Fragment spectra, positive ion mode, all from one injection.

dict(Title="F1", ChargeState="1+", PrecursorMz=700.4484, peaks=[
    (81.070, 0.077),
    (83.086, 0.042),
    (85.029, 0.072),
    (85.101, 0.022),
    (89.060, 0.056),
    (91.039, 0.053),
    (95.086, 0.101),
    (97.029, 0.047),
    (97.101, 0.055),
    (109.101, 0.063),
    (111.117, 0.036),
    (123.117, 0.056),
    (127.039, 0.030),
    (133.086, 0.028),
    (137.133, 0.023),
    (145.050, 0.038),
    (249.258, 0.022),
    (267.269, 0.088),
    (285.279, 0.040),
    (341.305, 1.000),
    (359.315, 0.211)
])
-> Best ion formula, uncertain: C33H66NO14+. RT = 654 s

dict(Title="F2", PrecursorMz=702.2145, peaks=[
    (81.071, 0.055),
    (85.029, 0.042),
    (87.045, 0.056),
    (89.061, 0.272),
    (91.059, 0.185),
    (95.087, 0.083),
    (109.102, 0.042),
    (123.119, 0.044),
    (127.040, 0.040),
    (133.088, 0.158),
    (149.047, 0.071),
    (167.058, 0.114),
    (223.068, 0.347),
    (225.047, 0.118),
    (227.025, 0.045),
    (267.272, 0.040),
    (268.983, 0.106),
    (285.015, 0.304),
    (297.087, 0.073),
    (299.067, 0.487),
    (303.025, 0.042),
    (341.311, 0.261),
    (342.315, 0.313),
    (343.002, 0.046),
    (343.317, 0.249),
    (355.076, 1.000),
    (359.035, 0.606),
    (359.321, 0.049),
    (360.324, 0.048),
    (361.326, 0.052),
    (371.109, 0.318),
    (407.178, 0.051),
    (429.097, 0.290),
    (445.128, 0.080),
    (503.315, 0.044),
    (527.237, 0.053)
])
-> Reads as siloxane background ion. Estimated probability 0.95. RT = 653 s

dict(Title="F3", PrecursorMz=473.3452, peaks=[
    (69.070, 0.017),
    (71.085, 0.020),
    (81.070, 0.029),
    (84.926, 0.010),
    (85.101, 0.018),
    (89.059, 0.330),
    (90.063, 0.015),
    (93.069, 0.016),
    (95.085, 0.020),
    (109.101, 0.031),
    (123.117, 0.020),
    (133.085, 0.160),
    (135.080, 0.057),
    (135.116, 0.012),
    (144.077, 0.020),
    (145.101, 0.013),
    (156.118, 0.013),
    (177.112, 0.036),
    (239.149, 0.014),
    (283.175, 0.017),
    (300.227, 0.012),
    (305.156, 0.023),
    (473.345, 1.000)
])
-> Ion C24H50NaO7+, likely [M+Na]+ of C24H50O7; structure open. Class: Organooxygen compounds. Estimated probability 0.77. RT = 659 s.
Possible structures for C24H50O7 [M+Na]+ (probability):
Hexaethylene glycol monododecyl ether, CCCCCCCCCCCCOCCOCCOCCOCCOCCOCCO, p=0.53
other, p=0.47

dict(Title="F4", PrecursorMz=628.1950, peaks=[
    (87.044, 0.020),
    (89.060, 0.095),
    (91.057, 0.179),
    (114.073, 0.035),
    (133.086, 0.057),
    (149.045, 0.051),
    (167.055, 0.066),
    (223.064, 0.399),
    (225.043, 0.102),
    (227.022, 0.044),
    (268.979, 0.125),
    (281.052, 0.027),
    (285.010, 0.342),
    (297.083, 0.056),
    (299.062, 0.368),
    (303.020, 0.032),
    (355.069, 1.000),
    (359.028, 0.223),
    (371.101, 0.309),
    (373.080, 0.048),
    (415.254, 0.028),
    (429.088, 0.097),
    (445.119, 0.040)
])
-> Reads as siloxane background ion. Estimated probability 0.95. RT = 669 s

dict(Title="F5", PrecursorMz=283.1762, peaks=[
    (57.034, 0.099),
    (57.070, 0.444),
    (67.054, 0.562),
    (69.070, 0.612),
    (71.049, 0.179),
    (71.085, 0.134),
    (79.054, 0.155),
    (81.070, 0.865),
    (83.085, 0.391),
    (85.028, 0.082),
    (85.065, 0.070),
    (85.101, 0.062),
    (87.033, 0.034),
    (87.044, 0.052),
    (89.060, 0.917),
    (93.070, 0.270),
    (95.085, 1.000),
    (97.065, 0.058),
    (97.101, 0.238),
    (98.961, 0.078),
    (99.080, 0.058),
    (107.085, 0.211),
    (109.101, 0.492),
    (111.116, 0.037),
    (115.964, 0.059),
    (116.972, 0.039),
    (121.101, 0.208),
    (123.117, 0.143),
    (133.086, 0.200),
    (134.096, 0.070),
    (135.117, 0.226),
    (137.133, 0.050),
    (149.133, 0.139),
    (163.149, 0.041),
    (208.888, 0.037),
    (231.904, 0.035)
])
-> Best ion formula, uncertain: C12H27O7+. May be an in-source fragment. Estimated probability 0.79. RT = 651 s

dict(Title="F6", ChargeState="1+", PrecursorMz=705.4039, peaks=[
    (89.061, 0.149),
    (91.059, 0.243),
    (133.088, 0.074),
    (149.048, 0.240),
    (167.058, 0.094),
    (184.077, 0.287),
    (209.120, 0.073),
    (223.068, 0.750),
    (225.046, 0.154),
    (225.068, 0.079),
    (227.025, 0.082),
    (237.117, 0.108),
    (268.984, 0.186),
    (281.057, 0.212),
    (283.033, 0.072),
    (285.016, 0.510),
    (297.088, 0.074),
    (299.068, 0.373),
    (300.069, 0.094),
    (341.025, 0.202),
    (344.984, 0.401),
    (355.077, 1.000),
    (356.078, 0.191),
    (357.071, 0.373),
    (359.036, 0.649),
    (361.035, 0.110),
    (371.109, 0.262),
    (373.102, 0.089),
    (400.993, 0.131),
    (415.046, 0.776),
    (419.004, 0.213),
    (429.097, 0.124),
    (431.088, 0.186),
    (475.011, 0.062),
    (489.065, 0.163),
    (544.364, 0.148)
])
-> Ion formula C33H62NaO14+; adduct and structure open. This ion alone may not settle the call. RT = 654 s

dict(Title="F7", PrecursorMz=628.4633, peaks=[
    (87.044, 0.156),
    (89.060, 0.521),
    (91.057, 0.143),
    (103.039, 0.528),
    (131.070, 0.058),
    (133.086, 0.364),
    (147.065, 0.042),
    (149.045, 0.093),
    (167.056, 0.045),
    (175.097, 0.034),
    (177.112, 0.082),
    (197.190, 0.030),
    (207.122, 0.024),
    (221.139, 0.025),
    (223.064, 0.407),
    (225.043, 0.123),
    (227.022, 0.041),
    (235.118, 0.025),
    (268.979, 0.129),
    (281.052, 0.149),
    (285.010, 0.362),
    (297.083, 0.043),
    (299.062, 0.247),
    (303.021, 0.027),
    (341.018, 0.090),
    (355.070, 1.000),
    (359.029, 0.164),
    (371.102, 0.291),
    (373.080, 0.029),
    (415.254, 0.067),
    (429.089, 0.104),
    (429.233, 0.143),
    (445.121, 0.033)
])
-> Low-mass fragments fit 103.039 C4H7O3+, 89.060 C4H9O2+, 87.044 C4H7O2+. Commonly read as 89.060 (polyethylene glycol unit), though other structures fit. RT = 661 s

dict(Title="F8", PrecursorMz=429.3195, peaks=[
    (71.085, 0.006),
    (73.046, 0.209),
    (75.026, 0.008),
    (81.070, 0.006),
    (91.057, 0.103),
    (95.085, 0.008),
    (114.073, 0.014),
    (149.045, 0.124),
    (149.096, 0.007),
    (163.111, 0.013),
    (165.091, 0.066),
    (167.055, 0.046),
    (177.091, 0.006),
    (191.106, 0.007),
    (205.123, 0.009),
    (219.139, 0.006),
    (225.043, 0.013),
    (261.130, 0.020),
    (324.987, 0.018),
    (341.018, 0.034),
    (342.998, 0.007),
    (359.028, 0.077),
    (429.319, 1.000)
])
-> Ion formula C22H46NaO6+; adduct and structure open. This ion alone may not settle the call. RT = 650 s

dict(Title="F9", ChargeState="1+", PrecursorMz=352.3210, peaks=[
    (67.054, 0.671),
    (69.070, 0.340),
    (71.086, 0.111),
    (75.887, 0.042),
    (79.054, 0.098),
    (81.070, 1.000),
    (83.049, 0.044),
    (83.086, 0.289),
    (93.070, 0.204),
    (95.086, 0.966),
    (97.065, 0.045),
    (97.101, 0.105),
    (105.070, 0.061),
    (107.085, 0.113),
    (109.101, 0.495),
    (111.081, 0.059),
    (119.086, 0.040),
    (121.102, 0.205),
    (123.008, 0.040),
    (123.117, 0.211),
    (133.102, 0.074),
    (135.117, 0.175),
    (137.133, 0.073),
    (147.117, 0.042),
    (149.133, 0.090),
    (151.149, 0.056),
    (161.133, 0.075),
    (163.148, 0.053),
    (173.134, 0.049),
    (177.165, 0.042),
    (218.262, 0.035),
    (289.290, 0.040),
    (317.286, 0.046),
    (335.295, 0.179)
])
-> Ion C22H42NO2+, likely [M+NH4]+ of C22H38O2; structure open. Estimated probability 0.90. RT = 656 s

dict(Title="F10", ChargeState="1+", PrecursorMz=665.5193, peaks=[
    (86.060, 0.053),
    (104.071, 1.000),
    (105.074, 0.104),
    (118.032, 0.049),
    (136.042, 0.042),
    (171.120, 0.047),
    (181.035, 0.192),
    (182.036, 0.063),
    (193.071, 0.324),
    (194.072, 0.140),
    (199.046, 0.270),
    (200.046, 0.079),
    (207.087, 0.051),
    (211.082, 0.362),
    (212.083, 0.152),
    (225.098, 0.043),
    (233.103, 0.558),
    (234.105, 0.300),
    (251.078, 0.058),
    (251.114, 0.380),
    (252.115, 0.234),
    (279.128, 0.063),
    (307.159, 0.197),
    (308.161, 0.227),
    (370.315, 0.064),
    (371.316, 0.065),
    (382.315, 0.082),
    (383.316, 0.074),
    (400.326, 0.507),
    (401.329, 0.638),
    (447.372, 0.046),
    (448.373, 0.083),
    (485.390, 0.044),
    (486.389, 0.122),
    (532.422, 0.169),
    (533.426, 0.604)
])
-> Low-mass fragments fit 104.071 C4H10NO2+, 86.060 C4H8NO+. RT = 663 s

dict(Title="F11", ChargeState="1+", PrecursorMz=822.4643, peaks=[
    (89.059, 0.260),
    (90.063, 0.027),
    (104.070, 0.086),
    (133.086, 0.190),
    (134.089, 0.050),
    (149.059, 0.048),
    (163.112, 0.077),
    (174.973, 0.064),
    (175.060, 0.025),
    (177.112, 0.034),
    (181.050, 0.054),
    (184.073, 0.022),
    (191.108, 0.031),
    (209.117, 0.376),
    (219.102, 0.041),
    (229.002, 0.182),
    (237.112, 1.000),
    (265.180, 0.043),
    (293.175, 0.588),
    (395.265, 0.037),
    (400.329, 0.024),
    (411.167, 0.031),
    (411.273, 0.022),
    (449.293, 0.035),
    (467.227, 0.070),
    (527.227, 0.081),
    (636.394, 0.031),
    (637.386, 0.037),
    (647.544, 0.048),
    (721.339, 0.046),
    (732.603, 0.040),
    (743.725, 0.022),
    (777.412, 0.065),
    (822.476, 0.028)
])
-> Low-mass fragments fit 104.070 C4H10NO2+, 89.059 C4H9O2+. Commonly read as 89.059 (polyethylene glycol unit), though other structures fit. RT = 651 s

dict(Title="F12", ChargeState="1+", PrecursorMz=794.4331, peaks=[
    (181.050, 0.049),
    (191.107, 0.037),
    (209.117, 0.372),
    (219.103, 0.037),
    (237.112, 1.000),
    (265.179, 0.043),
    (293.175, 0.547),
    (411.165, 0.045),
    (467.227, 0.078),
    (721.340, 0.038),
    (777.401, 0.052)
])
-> Best ion formula, uncertain: C41H64NO14+. Estimated probability 0.52. RT = 652 s

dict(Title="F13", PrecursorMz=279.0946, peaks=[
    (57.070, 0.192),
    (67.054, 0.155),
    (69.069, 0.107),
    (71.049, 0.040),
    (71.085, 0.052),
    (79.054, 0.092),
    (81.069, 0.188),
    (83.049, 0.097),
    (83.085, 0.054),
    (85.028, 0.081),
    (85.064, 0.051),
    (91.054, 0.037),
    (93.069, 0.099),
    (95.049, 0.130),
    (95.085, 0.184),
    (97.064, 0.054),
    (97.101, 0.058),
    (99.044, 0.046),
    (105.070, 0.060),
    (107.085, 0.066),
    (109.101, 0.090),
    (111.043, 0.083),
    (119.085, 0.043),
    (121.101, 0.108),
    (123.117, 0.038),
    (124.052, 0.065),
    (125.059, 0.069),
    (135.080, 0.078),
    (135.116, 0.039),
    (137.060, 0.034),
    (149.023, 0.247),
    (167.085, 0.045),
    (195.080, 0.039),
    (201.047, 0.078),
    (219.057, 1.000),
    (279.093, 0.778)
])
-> Low-mass fragments fit 95.085 C7H11+, 93.069 C7H9+, 85.028 C4H5O2+, 81.069 C6H9+, 79.054 C6H7+, 69.069 C5H9+, 67.054 C5H7+, 57.070 C4H9+. RT = 655 s

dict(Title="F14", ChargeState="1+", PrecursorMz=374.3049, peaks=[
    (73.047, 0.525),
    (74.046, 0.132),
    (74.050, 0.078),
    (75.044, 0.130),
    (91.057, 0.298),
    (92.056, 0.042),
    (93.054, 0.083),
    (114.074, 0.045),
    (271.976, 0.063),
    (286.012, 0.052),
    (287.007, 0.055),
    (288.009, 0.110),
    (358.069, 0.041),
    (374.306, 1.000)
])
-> Low-mass fragments fit 93.054 C3H9O3+, 75.044 C3H7O2+. RT = 655 s

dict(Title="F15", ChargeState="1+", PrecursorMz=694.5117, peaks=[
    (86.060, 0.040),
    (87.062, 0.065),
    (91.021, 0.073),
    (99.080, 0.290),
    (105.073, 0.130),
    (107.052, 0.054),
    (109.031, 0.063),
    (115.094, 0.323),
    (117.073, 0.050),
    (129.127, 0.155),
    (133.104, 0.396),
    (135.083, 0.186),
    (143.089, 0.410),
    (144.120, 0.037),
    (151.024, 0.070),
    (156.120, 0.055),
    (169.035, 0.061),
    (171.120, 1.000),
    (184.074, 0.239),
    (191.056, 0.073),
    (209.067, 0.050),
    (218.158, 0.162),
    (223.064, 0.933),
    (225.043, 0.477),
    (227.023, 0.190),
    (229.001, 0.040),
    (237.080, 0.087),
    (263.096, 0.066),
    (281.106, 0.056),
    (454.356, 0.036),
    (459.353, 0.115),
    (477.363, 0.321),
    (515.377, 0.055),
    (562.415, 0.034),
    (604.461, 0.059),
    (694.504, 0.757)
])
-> Best ion formula, uncertain: C34H73NNaO11+. This ion alone may not settle the call. RT = 658 s

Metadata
Mass spectrometer: Orbitrap ID-X
Study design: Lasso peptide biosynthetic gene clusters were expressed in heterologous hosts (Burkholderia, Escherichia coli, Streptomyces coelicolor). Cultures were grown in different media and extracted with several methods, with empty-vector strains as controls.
Run type: blank
Method: Orbitrap ID-X LC-MS/MS
Dataset: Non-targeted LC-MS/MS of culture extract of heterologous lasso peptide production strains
